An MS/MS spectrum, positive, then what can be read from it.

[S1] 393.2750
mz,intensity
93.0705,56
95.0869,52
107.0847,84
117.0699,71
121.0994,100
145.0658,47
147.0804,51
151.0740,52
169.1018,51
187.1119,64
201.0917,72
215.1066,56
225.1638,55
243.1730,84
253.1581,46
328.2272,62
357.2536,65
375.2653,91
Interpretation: Best ion formula, uncertain: C22H37N2O4+. (p = 0.54). It comes off at 4.5 min.
Peak assignments: 93.0705 C7H9+ | 107.0847 C8H11+ | 117.0699 C9H9+ | 147.0804 C10H11O+ | 169.1018 C13H13+ | 187.1119 C13H15O+ | 201.0917 C13H13O2+ | 215.1066 C14H15O2+ | 243.1730 C17H23O+ | 328.2272 C21H30NO2+ (loss of CH7NO2) | 357.2536 C22H33N2O2+ (loss of 2 H2O) | 375.2653 C22H35N2O3+ (loss of H2O)

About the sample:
Source: Mus musculus
Acquired on: maXis
Sample metadata: treatment: drinking water only (control); method: C18 reverse phase, positive ESI LC-MS/MS; time: day after treatment: d15; treatment stage: Post-treatment; material: feces
Repository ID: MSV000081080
